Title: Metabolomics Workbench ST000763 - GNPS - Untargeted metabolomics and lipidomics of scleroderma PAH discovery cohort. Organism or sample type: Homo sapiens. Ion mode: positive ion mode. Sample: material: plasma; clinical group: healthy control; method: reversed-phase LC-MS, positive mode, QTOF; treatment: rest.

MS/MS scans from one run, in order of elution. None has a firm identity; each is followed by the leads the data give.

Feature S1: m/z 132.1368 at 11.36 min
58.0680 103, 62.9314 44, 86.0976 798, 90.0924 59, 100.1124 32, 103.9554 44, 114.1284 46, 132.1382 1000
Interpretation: No annotation.

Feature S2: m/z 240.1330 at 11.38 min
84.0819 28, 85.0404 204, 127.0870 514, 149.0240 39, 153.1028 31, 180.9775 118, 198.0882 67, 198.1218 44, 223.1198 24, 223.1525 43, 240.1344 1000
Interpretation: By mass alone: 153.1028 C8H13N2O+, 85.0404 C3H5N2O+, 84.0819 C5H10N+.

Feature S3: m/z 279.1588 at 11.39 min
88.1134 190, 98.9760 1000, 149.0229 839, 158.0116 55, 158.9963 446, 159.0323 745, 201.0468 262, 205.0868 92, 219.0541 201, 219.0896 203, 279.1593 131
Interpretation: Probably not a sample metabolite as such: calcium adduct ion, CaC10H27N2O4+. Confidence 0.73.

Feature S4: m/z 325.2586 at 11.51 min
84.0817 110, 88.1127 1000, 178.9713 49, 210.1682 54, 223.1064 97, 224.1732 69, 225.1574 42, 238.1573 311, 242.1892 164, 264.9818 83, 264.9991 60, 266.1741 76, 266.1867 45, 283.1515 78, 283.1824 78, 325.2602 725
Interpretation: By mass alone: 88.1127 C5H14N+, 84.0817 C5H10N+.

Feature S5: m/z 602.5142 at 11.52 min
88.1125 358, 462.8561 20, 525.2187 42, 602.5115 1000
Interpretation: Ranked ion formulas (unconfirmed): C38H68NO4+ 0.34. By mass alone: 88.1125 C5H14N+.

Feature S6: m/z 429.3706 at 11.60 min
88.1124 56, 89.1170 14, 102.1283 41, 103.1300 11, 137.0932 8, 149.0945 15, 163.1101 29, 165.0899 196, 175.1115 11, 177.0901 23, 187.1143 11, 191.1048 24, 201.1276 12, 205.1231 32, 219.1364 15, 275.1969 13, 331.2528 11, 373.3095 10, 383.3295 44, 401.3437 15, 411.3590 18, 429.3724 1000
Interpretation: Composition C29H49O2+; not identified further. This scan alone may not settle the call.

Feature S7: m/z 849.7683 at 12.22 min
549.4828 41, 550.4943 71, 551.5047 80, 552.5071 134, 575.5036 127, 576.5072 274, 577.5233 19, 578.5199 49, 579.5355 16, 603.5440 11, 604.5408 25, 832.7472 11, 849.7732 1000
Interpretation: Ion formula probably C53H102NO6+. The selected precursor is its M+1 isotope peak.

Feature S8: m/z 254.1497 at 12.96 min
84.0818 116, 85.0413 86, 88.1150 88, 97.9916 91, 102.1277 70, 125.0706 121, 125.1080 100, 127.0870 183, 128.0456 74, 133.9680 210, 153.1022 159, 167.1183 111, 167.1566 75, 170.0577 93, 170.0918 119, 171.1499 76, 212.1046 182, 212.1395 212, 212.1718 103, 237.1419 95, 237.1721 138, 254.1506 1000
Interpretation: Precursor loses C2H2O to 212.1395, C5H7NO3 to 125.1080. By mass alone: 171.1499 C9H19N2O+, 125.1080 C7H13N2+, 102.1277 C6H16N+, 84.0818 C5H10N+. Commonly read as 84.0818 (lysine or pipecolate immonium), though other structures fit.

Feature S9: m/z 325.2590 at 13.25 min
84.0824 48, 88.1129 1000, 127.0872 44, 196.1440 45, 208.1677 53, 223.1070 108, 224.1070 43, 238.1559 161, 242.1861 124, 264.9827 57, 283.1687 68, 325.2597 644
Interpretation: Ranked ion formulas (unconfirmed): C17H33N4O2+ 0.17. By mass alone: 88.1129 C5H14N+.

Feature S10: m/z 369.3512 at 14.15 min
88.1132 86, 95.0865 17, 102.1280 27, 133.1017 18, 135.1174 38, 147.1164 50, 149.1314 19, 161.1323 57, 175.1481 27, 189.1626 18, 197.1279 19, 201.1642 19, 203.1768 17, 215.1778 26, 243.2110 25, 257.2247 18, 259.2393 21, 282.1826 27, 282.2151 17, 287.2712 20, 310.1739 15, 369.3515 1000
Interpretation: By mass alone: 161.1323 C12H17+, 147.1164 C11H15+, 135.1174 C10H15+, 133.1017 C10H13+, 102.1280 C6H16N+, 95.0865 C7H11+, 88.1132 C5H14N+.

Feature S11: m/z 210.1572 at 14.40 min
59.0533 38, 85.0392 36 C3H5N2O+, 102.1281 24 C6H16N+, 108.0532 28, 109.0390 98 C5H5N2O+, 117.0914 28, 125.0689 24, 126.0663 498 C5H8N3O+ (C6H12 lost), 150.0249 34, 151.0878 77 C8H11N2O+ (C3H9N lost), 151.1208 69, 168.0753 73, 168.1126 365 C8H14N3O+ (C3H6 lost), 168.1476 21, 175.0942 34, 193.1432 114, 210.1598 1000 C11H20N3O+ precursor
Interpretation: C11H20N3O+; most likely C11H19N3O as [M+H]+. No structure assigned. Confidence 0.79.

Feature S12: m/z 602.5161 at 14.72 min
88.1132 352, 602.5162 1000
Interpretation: Ranked ion formulas (unconfirmed): C38H68NO4+ 0.15. By mass alone: 88.1132 C5H14N+.

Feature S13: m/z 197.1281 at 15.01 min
80.9482 22, 84.0821 26, 88.1129 76 C5H14N+, 95.0622 39, 96.0452 21 C5H6NO+, 111.9858 20, 112.0516 52, 113.0348 381 C4H5N2O2+ (C6H12 lost), 113.0552 32, 113.0730 52, 113.9507 39, 114.9502 91, 137.1066 40 C8H13N2+ (C2H4O2 lost), 139.0834 33, 141.0891 58, 154.9773 30, 155.0581 33, 155.0810 459 C7H11N2O2+ (C3H6 lost), 155.1176 78 C8H15N2O+ (C2H2O lost), 155.9743 166, 179.1129 42, 197.1286 1000 C10H17N2O2+ precursor
Interpretation: C10H17N2O2+; most likely C10H16N2O2 as [M+H]+. No structure assigned. This scan alone may not settle the call. Confidence 0.75.

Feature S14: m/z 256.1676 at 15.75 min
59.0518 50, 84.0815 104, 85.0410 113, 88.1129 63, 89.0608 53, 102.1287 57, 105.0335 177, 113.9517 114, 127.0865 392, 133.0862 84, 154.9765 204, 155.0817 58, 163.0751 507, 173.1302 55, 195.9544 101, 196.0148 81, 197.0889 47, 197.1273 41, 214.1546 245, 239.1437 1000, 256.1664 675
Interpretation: By mass alone: 102.1287 C6H16N+, 89.0608 C4H9O2+, 88.1129 C5H14N+, 84.0815 C5H10N+.

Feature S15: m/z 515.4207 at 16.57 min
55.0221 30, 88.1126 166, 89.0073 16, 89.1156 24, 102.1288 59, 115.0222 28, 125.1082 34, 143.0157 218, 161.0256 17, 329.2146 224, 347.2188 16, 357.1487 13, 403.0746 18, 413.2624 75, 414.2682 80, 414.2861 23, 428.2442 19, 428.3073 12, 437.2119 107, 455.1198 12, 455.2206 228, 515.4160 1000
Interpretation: By mass alone: 125.1082 C7H13N2+, 102.1288 C6H16N+, 88.1126 C5H14N+.

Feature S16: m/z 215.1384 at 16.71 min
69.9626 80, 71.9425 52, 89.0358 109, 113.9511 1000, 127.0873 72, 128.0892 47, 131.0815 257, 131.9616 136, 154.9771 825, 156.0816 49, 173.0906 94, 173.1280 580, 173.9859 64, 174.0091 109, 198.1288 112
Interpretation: Precursor loses C2H2O to 173.1280. By mass alone: 131.0815 C5H11N2O2+, 127.0873 C6H11N2O+.

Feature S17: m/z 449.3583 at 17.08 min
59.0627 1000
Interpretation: Ion formula probably C26H50NaO4+. This ion alone may not settle the call.

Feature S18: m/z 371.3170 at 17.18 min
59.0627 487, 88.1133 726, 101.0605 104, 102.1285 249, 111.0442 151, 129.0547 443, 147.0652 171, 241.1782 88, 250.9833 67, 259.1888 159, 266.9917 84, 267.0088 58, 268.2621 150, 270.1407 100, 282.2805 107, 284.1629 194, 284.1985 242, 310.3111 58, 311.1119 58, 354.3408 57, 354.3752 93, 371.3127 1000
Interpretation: Ion formula probably C22H43O4+.

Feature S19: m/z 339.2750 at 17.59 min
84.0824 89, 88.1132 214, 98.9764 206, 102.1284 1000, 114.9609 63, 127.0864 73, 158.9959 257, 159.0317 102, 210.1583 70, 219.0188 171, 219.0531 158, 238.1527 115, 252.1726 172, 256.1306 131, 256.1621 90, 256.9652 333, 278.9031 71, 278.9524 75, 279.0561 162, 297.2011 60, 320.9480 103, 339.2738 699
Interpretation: By mass alone: 102.1284 C6H16N+, 88.1132 C5H14N+.

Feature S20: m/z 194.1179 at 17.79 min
58.0682 32, 77.0392 51 C6H5+, 107.0494 235 C7H7O+ (C4H9NO lost), 135.0437 463 C8H7O2+ (C3H9N lost), 135.0922 58, 152.0813 28, 152.1162 19, 194.1172 1000 C11H16NO2+ precursor
Interpretation: Composition C11H16NO2+; not identified further. This scan alone may not settle the call. Confidence 0.98.

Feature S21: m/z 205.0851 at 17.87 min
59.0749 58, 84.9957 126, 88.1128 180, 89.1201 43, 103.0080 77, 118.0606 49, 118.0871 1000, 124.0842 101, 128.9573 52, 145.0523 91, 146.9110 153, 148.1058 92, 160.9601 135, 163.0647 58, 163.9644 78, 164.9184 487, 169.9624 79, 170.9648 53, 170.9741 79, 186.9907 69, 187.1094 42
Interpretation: By mass alone: 88.1128 C5H14N+.

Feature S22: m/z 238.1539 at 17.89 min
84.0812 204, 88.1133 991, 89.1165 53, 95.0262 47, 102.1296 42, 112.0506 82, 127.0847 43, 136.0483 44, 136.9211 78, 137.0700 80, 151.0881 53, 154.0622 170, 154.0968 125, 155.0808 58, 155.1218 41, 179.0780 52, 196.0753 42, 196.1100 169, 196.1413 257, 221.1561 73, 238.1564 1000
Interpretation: Ion formula probably C12H20N3O2+. This ion alone may not settle the call.
